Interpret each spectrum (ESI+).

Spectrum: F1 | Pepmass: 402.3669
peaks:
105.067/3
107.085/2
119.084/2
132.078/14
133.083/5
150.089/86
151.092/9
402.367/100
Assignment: Best ion formula, uncertain: C27H48NO+. This scan alone may not settle the call. Eluted at 10.5 min.

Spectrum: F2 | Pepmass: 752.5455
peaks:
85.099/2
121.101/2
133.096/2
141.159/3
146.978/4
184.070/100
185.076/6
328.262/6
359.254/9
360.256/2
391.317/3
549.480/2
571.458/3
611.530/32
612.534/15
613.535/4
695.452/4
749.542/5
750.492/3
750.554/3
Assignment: Best ion formula, uncertain: C43H77NO7P+. The selected precursor is its M+2 isotope peak. Eluted at 10.6 min.

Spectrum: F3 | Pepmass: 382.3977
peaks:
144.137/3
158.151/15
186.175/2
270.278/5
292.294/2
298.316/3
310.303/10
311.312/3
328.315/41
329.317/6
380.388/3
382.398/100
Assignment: Best ion formula, uncertain: C25H52NO+. This scan alone may not settle the call. Eluted at 10.6 min.

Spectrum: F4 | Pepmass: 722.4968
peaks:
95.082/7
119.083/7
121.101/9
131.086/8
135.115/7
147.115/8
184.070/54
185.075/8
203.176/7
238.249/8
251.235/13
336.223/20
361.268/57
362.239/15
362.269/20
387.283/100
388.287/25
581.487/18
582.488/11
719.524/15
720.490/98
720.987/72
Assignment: By mass alone: 121.101 C9H13+. Eluted at 10.7 min.

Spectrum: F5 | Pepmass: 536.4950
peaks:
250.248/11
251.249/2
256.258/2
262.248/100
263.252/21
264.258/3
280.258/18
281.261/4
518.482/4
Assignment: Best ion formula, uncertain: C34H66NO3+. This ion alone may not settle the call. Some main peaks are unassigned, so the spectrum may be mixed. Eluted at 10.9 min.

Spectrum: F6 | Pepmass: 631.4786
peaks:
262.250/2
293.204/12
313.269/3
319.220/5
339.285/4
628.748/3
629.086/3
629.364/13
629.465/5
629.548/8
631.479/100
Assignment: Best ion formula, uncertain: C37H66NaO6+. The selected precursor is its M+2 isotope peak. Eluted at 11.1 min.

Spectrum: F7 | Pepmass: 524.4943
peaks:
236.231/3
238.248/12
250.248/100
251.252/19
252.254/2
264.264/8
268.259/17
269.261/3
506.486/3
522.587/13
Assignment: Best ion formula, uncertain: C33H66NO3+. This scan alone may not settle the call. Some main peaks are unassigned, so the spectrum may be mixed. Eluted at 11.1 min.

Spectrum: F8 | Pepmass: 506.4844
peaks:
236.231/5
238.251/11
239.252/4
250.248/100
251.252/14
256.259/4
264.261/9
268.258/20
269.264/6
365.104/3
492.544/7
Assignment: Best ion formula, uncertain: C33H64NO2+. This scan alone may not settle the call. Some main peaks are unassigned, so the spectrum may be mixed. Eluted at 11.1 min.

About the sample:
Source given for the study: food metagenome
Instrument: maXis
Sample: method: C18 reverse phase UHPLC, ESI positive, Bruker maXis impact HD; setting: solid material, frozen; material: Beef_shortribs_cooked_NS_as_to_fat_eaten; extract: ethanol-water (19:1)
Dataset: GFOP - Food - Beverage - Data set 1
